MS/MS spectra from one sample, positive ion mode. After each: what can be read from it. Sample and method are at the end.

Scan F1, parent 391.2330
**VERY STRONG, over 70%** 215.128 [C11H19O4+ (C8H16O4 lost)]
**STRONG, 30 to 70%** 259.154 [C13H23O5+ (C6H12O3 lost)]
**MEDIUM, 10 to 30%** 89.060 [C4H9O2+] / 97.101 [C7H13+] / 99.044 [C5H7O2+] / 125.096 [C8H13O+] / 197.117 [C11H17O3+ (C8H18O5 lost)] / 303.180 [C15H27O6+ (C4H8O2 lost)]
**WEAK, up to 10%** 73.029 [C3H5O2+] / 107.086 [C8H11+]
Interpretation: C19H35O8+; most likely C19H34O8 as [M+H]+. No structure assigned. RT 3.8 min.
Chance of each structure for C19H34O8 [M+H]+: O=C1CCCCCCCC(=O)OCCOCCOCCOCCOCCO1 (in silico) (0.19); something else (0.81)

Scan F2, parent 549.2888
**VERY STRONG, over 70%** 549.289 [precursor]
**STRONG, 30 to 70%** 89.060 [C4H9O2+]
**MEDIUM, 10 to 30%** 81.034 [C5H5O+] / 83.049 [C5H7O+] / 133.086
**WEAK, up to 10%** 79.055 [C6H7+] / 81.070 [C6H9+] / 87.044 [C4H7O2+] / 93.070 [C7H9+] / 95.049 [C6H7O+]
Interpretation: Tentatively O=C(CCCCCCC(=O)OCCOCCOCCOCCO)OCCOCCOCCOCCO (C24H46O12, [M+Na]+). Another ion of the same compound would help confirm this. RT 3.7 min.

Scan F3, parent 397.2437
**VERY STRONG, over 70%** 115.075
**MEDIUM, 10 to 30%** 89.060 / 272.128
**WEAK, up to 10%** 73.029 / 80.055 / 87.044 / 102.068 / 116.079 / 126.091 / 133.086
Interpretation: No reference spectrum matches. Candidate ion formulas, none certain: C18H37O9+, score 0.33; C19H33N4O5+, score 0.30. Fragments with one fitting formula: 115.075 C6H11O2+, 89.060 C4H9O2+, 73.029 C3H5O2+. Possible markers: 89.060 (polyethylene glycol unit). RT 3.6 min.

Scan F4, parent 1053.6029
**VERY STRONG, over 70%** 81.034 [C5H5O+]
**STRONG, 30 to 70%** 79.055 [C6H7+] / 83.049 [C5H7O+] / 91.054 [C7H7+] / 93.070 [C7H9+] / 95.049 [C6H7O+] / 105.070 [C8H9+] / 131.086 [C10H11+]
**MEDIUM, 10 to 30%** 81.070 [C6H9+] / 97.065 [C6H9O+]
Interpretation: Tentatively O=C(CCCCCCC(=O)OCCOCCOCCOCCO)OCCOCCOCCOCCO (C24H46O12, [2M+H]+). Another ion of the same compound would help confirm this. RT 3.6 min.

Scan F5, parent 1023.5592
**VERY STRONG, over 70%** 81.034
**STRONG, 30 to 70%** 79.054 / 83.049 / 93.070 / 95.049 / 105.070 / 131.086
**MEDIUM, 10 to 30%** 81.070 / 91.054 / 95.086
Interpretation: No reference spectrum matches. No formula scored well. Fragments with one fitting formula: 131.086 C10H11+, 105.070 C8H9+, 95.086 C7H11+, 95.049 C6H7O+, 93.070 C7H9+, 91.054 C7H7+, 83.049 C5H7O+, 81.070 C6H9+, 81.034 C5H5O+, 79.054 C6H7+. Possible markers: 91.054 (benzyl or tropylium). RT 3.6 min.

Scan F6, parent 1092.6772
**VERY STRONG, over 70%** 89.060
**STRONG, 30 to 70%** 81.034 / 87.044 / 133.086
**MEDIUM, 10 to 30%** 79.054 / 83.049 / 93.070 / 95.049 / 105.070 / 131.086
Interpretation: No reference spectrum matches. No formula scored well. Fragments with one fitting formula: 131.086 C10H11+, 105.070 C8H9+, 95.049 C6H7O+, 93.070 C7H9+, 89.060 C4H9O2+, 87.044 C4H7O2+, 83.049 C5H7O+, 81.034 C5H5O+, 79.054 C6H7+. Possible markers: 89.060 (polyethylene glycol unit). RT 3.6 min.

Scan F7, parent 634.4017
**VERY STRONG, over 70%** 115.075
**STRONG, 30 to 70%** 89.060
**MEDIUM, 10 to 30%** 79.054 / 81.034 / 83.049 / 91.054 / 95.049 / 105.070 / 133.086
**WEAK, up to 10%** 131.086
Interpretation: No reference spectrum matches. No formula scored well. Fragments with one fitting formula: 131.086 C10H11+, 115.075 C6H11O2+, 105.070 C8H9+, 95.049 C6H7O+, 91.054 C7H7+, 89.060 C4H9O2+, 83.049 C5H7O+, 81.034 C5H5O+, 79.054 C6H7+. Possible markers: 89.060 (polyethylene glycol unit). RT 3.9 min.

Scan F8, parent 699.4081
**VERY STRONG, over 70%** 81.034 [C5H5O+]
**STRONG, 30 to 70%** 79.054 [C6H7+] / 81.070 [C6H9+] / 83.049 [C5H7O+] / 91.054 [C7H7+] / 93.070 [C7H9+] / 95.049 [C6H7O+] / 105.070 [C8H9+] / 131.086 [C10H11+]
**MEDIUM, 10 to 30%** 95.086 [C7H11+]
Interpretation: Best ion formula, uncertain: C40H59O10+. RT 3.9 min.

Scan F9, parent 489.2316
**VERY STRONG, over 70%** 489.230 [precursor]
**MEDIUM, 10 to 30%** 89.060 [C4H9O2+] / 319.137 [C12H24NaO8+ (C9H14O3 lost)]
**WEAK, up to 10%** 79.055 [C6H7+] / 81.034 [C5H5O+] / 83.049 [C5H7O+] / 87.044 [C4H7O2+] / 133.086 / 275.110 [C10H20NaO7+] / 431.226 [C19H36NaO9+ (C2H2O2 lost)]
Interpretation: C21H38NaO11+; most likely C21H38O11 as [M+Na]+. No structure assigned. RT 4.0 min.

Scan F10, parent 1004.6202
**VERY STRONG, over 70%** 89.060 [C4H9O2+]
**STRONG, 30 to 70%** 87.044 [C4H7O2+] / 133.086
**MEDIUM, 10 to 30%** 79.054 [C6H7+] / 81.034 [C5H5O+] / 83.049 [C5H7O+] / 95.049 [C6H7O+] / 103.039 [C4H7O3+] / 131.086 [C10H11+] / 177.112
Interpretation: Likely OCCOCCOCCOCCOCCOCCOCCOCCOCCOCCOCCOCCOCCOCCOCCOCCOCCOCCOCCOCCOCCOCCO (C44H90O23, [M+NH4]+). A better scan would help confirm this. RT 3.5 min.
Chance of each structure for C44H90O23 [M+NH4]+: OCCOCCOCCOCCOCCOCCOCCOCCOCCOCCOCCOCCOCCOCCOCCOCCOCCOCCOCCOCCOCCOCCO (0.70); something else (0.30)

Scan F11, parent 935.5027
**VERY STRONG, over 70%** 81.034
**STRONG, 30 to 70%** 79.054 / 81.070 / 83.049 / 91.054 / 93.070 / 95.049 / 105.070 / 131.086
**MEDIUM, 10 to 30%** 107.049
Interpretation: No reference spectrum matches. No formula scored well. Fragments with one fitting formula: 131.086 C10H11+, 107.049 C7H7O+, 105.070 C8H9+, 95.049 C6H7O+, 93.070 C7H9+, 91.054 C7H7+, 83.049 C5H7O+, 81.070 C6H9+, 81.034 C5H5O+, 79.054 C6H7+. Possible markers: 91.054 (benzyl or tropylium). RT 3.5 min.

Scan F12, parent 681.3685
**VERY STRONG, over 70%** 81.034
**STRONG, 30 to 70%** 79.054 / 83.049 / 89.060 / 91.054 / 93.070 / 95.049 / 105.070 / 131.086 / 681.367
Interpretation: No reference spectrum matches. Candidate ion formulas, none certain: C32H57O15+, score 0.81. If right, neutral C32H56O15, [M+H]+. If C32H57O15+: fragments: 131.086 C10H11+, 105.070 C8H9+, 95.049 C6H7O+, 93.070 C7H9+, 91.054 C7H7+, 89.060 C4H9O2+, 83.049 C5H7O+, 81.034 C5H5O+, 79.054 C6H7+. RT 3.9 min.

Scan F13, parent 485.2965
**VERY STRONG, over 70%** 115.076 [C6H11O2+]
**STRONG, 30 to 70%** 89.060 [C4H9O2+]
**MEDIUM, 10 to 30%** 133.086
**WEAK, up to 10%** 71.050 [C4H7O+] / 73.029 [C3H5O2+] / 80.055 / 87.044 [C4H7O2+] / 102.068 / 116.079 / 185.118
Interpretation: Best ion formula, uncertain: C22H45O11+. Another ion of the same compound would help confirm this. RT 3.8 min.

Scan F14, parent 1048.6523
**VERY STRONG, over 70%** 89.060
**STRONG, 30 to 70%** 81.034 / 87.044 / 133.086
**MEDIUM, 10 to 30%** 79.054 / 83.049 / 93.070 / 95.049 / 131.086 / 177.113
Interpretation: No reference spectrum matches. No formula scored well. Fragments with one fitting formula: 131.086 C10H11+, 95.049 C6H7O+, 93.070 C7H9+, 89.060 C4H9O2+, 87.044 C4H7O2+, 83.049 C5H7O+, 81.034 C5H5O+, 79.054 C6H7+. Possible markers: 89.060 (polyethylene glycol unit). RT 3.6 min.

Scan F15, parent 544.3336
**VERY STRONG, over 70%** 201.112 [C10H17O4+]
**STRONG, 30 to 70%** 89.060 [C4H9O2+]
**MEDIUM, 10 to 30%** 81.034 [C5H5O+] / 133.086 / 245.138 [C12H21O5+] / 289.164 [C14H25O6+]
**WEAK, up to 10%** 79.055 [C6H7+] / 83.049 [C5H7O+] / 83.086 [C6H11+] / 87.044 [C4H7O2+]
Interpretation: Tentatively O=C(CCCCCCC(=O)OCCOCCOCCOCCO)OCCOCCOCCOCCO (C24H46O12, [M+NH4]+). RT 3.8 min.
Chance of each structure for C24H46O12 [M+NH4]+: O=C(CCCCCCC(=O)OCCOCCOCCOCCO)OCCOCCOCCOCCO (0.58); something else (0.42)

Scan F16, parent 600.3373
**VERY STRONG, over 70%** 79.055 [C6H7+] / 81.034 [C5H5O+] / 83.049 [C5H7O+] / 89.060 [C4H9O2+]
**STRONG, 30 to 70%** 81.070 [C6H9+] / 91.054 [C7H7+] / 95.049 [C6H7O+] / 105.070 [C8H9+] / 131.086 [C10H11+] / 133.086
Interpretation: Best ion formula, uncertain: C30H50NO11+. RT 3.7 min.

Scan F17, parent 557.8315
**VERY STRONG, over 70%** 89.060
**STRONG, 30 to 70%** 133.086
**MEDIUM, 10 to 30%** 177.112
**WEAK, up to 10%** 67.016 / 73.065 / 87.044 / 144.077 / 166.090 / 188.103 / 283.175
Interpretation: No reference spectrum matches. No formula scored well. Fragments with one fitting formula: 144.077 C5H10N3O2+, 89.060 C4H9O2+, 87.044 C4H7O2+. Possible markers: 89.060 (polyethylene glycol unit). RT 3.6 min.

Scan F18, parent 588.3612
**VERY STRONG, over 70%** 81.034 [C5H5O+] / 201.112 [C10H17O4+]
**STRONG, 30 to 70%** 79.054 [C6H7+] / 83.049 [C5H7O+] / 89.060 [C4H9O2+] / 91.054 [C7H7+] / 95.049 [C6H7O+] / 105.070 [C8H9+] / 131.086 [C10H11+]
**MEDIUM, 10 to 30%** 93.070 [C7H9+]
Interpretation: Best ion formula, uncertain: C26H54NO13+. A better scan would help confirm this. RT 3.8 min.
Chance of each structure for C26H50O13 [M+NH4]+: O=C(CCCCCCC(=O)OCCOCCOCCOCCOCCO)OCCOCCOCCOCCO (in silico) (0.12); something else (0.88)

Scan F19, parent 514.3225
**VERY STRONG, over 70%** 215.128 [C11H19O4+]
**MEDIUM, 10 to 30%** 89.060 [C4H9O2+] / 259.154 [C13H23O5+]
**WEAK, up to 10%** 97.101 [C7H13+] / 125.096 [C8H13O+] / 133.086 / 216.132 / 303.180 / 347.207 / 479.286
Interpretation: C23H48NO11+; most likely C23H44O11 as [M+NH4]+. No structure assigned. RT 4.0 min.
Chance of each structure for C23H44O11 [M+NH4]+: O=C(O)CCCCCCCC(=O)OCCOCCOCCOCCOCCOCCOCCO (in silico) (0.15); O=C(CCCCCCCC(=O)OCCOCCOCCOCCO)OCCOCCOCCO (in silico) (0.07); something else (0.78)

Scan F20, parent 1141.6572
**VERY STRONG, over 70%** 81.034 [C5H5O+]
**STRONG, 30 to 70%** 79.054 [C6H7+] / 83.049 [C5H7O+] / 91.054 [C7H7+] / 95.049 [C6H7O+] / 105.070 [C8H9+] / 131.086 [C10H11+]
**MEDIUM, 10 to 30%** 81.070 [C6H9+] / 93.070 [C7H9+] / 95.086 [C7H11+]
Interpretation: Tentatively OCCOCCOCCOCCOCCOCCOCCOCCOCCOCCOCCOCCOCCOCCOCCOCCOCCOCCOCCOCCOCCOCCOCCOCCOCCO (C50H102O26, [M+Na]+). Another ion of the same compound would help confirm this. RT 3.7 min.

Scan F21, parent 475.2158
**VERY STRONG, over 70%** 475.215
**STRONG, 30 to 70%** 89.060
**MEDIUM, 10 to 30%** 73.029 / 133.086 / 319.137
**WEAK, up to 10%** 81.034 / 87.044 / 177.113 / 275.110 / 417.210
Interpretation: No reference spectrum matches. No formula scored well. Fragments with one fitting formula: 89.060 C4H9O2+, 87.044 C4H7O2+, 81.034 C5H5O+, 73.029 C3H5O2+. Possible markers: 89.060 (polyethylene glycol unit). RT 3.7 min.

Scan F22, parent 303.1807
**VERY STRONG, over 70%** 215.128 [C11H19O4+ (C4H8O2 lost)]
**STRONG, 30 to 70%** 99.044 [C5H7O2+] / 303.180 [precursor]
**MEDIUM, 10 to 30%** 97.101 [C7H13+] / 125.096 [C8H13O+ (C7H14O5 lost)] / 197.117 [C11H17O3+ (C4H10O3 lost)] / 259.154 [C13H23O5+ (C2H4O lost)]
**WEAK, up to 10%** 67.055 [C5H7+] / 83.086 [C6H11+] / 150.092
Interpretation: C15H27O6+; most likely C15H26O6 as [M+H]+. No structure assigned. RT 3.7 min.
Chance of each structure for C15H26O6 [M+H]+: O=C1CCCCCCCC(=O)OCCOCCOCCO1 (in silico) (0.17); something else (0.83)

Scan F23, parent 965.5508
**VERY STRONG, over 70%** 81.034 [C5H5O+]
**STRONG, 30 to 70%** 79.054 [C6H7+] / 83.049 [C5H7O+] / 91.054 [C7H7+] / 93.070 [C7H9+] / 95.049 [C6H7O+] / 105.070 [C8H9+] / 131.086 [C10H11+]
**MEDIUM, 10 to 30%** 81.070 [C6H9+] / 119.086 [C9H11+]
Interpretation: C44H85O22+; most likely C22H42O11 as [2M+H]+. No structure assigned. Another ion of the same compound would help confirm this. RT 3.5 min.

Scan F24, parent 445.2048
**VERY STRONG, over 70%** 445.204 [precursor]
**MEDIUM, 10 to 30%** 275.110 [C10H20NaO7+ (C9H14O3 lost)]
**WEAK, up to 10%** 79.054 [C6H7+] / 81.034 [C5H5O+] / 83.049 [C5H7O+] / 89.060 [C4H9O2+] / 231.083 [C8H16NaO6+] / 276.113 / 387.199 [C17H32NaO8+ (C2H2O2 lost)] / 427.195 [C19H32NaO9+ (H2O lost)]
Interpretation: C19H34NaO10+; most likely C19H34O10 as [M+Na]+. No structure assigned. RT 3.9 min.

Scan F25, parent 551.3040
**VERY STRONG, over 70%** 551.304 [precursor]
**MEDIUM, 10 to 30%** 89.060 [C4H9O2+]
**WEAK, up to 10%** 73.029 [C3H5O2+] / 79.054 [C6H7+] / 81.034 [C5H5O+] / 83.049 [C5H7O+] / 87.044 [C4H7O2+] / 93.070 [C7H9+] / 95.049 [C6H7O+] / 133.086
Interpretation: C24H48NaO12+; most likely C24H48O12 as [M+Na]+. No structure assigned. Another ion of the same compound would help confirm this. RT 3.8 min.

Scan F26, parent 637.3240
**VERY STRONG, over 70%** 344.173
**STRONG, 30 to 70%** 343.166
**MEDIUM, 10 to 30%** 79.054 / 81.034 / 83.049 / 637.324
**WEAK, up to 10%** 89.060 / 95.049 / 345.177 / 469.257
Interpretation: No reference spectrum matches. No formula scored well. Fragments with one fitting formula: 95.049 C6H7O+, 89.060 C4H9O2+, 83.049 C5H7O+, 81.034 C5H5O+, 79.054 C6H7+. RT 3.6 min.

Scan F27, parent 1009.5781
**VERY STRONG, over 70%** 81.034 [C5H5O+]
**STRONG, 30 to 70%** 79.054 [C6H7+] / 83.049 [C5H7O+] / 91.054 [C7H7+] / 93.070 [C7H9+] / 95.049 [C6H7O+] / 105.070 [C8H9+] / 131.086 [C10H11+]
**MEDIUM, 10 to 30%** 81.070 [C6H9+] / 107.049 [C7H7O+]
Interpretation: Tentatively OCCOCCOCCOCCOCCOCCOCCOCCOCCOCCOCCOCCOCCOCCOCCOCCOCCOCCOCCOCCOCCOCCO (C44H90O23, [M+Na]+). Another ion of the same compound would help confirm this. RT 3.5 min.

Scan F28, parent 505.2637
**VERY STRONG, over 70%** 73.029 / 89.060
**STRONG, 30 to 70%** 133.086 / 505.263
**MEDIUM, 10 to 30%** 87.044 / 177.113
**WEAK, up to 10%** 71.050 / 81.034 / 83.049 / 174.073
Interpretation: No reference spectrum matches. No formula scored well. Fragments with one fitting formula: 89.060 C4H9O2+, 87.044 C4H7O2+, 83.049 C5H7O+, 81.034 C5H5O+, 73.029 C3H5O2+, 71.050 C4H7O+. Possible markers: 89.060 (polyethylene glycol unit). RT 3.7 min.

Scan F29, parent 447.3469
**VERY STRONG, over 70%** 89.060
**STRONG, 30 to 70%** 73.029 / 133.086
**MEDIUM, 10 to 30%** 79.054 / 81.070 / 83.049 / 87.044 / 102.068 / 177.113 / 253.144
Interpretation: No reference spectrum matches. No formula scored well. Fragments with one fitting formula: 89.060 C4H9O2+, 87.044 C4H7O2+, 83.049 C5H7O+, 81.070 C6H9+, 79.054 C6H7+, 73.029 C3H5O2+. Possible markers: 89.060 (polyethylene glycol unit). RT 4.0 min.

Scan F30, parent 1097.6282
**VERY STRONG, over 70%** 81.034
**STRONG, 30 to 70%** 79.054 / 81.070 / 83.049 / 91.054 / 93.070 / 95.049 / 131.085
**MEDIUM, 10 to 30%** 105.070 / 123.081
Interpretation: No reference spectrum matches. No formula scored well. Fragments with one fitting formula: 131.085 C10H11+, 123.081 C8H11O+, 105.070 C8H9+, 95.049 C6H7O+, 93.070 C7H9+, 91.054 C7H7+, 83.049 C5H7O+, 81.070 C6H9+, 81.034 C5H5O+, 79.054 C6H7+. Possible markers: 91.054 (benzyl or tropylium). RT 3.6 min.

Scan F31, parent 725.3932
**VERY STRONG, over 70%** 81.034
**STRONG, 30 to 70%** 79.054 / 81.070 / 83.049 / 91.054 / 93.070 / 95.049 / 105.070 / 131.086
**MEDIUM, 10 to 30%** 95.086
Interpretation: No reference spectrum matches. Candidate ion formulas, none certain: C34H61O16+, score 0.31. Fragments with one fitting formula: 131.086 C10H11+, 105.070 C8H9+, 95.086 C7H11+, 95.049 C6H7O+, 93.070 C7H9+, 91.054 C7H7+, 83.049 C5H7O+, 81.070 C6H9+, 81.034 C5H5O+, 79.054 C6H7+. Possible markers: 91.054 (benzyl or tropylium). RT 3.9 min.

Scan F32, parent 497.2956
**VERY STRONG, over 70%** 215.128 [C11H19O4+]
**MEDIUM, 10 to 30%** 89.060 [C4H9O2+] / 259.154 [C13H23O5+]
**WEAK, up to 10%** 97.101 [C7H13+] / 99.044 / 125.096 [C8H13O+] / 133.086 / 197.117 / 216.131 / 303.180 [C15H27O6+ (C8H18O5 lost)]
Interpretation: C23H45O11+; most likely C23H44O11 as [M+H]+. No structure assigned. RT 4.0 min.
Chance of each structure for C23H44O11 [M+H]+: O=C(CCCCCCCC(=O)OCCOCCOCCOCCO)OCCOCCOCCO (in silico) (0.08); O=C(O)CCCCCCCC(=O)OCCOCCOCCOCCOCCOCCOCCO (in silico) (0.05); something else (0.87)

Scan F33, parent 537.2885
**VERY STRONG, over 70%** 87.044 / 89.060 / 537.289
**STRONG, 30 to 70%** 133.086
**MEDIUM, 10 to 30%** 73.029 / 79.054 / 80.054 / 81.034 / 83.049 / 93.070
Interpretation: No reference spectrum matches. Candidate ion formulas, none certain: C25H45O12+, score 0.24. Fragments with one fitting formula: 93.070 C7H9+, 89.060 C4H9O2+, 87.044 C4H7O2+, 83.049 C5H7O+, 81.034 C5H5O+, 79.054 C6H7+, 73.029 C3H5O2+. Possible markers: 89.060 (polyethylene glycol unit). RT 3.5 min.

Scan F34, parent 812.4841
**VERY STRONG, over 70%** 73.029 [C3H5O2+] / 89.060 [C4H9O2+]
**STRONG, 30 to 70%** 79.054 [C6H7+] / 81.034 [C5H5O+] / 83.049 [C5H7O+] / 133.086
**MEDIUM, 10 to 30%** 87.044 [C4H7O2+] / 95.049 [C6H7O+] / 105.070 [C8H9+] / 131.086 [C10H11+]
Interpretation: Best ion formula, uncertain: C35H74NO19+. A better scan would help confirm this. RT 3.6 min.
Chance of each structure for C35H70O19 [M+NH4]+: O=COCCOCCOCCOCCOCCOCCOCCOCCOCCOCCOCCOCCOCCOCCOCCOCCOCCO (in silico) (0.08); COC(=O)COCCOCCOCCOCCOCCOCCOCCOCCOCCOCCOCCOCCOCCOCCOCCOCCO (0.06); O=C(O)CCOCCOCCOCCOCCOCCOCCOCCOCCOCCOCCOCCOCCOCCOCCOCCOCCO (0.05); something else (0.81)

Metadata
Sample origin: Homo sapiens
Mass spectrometer: Q Exactive
This injection: extract: 100% water; swab type: S1; material: feces; method: C18 RP-UHPLC Q Exactive positive
Dataset: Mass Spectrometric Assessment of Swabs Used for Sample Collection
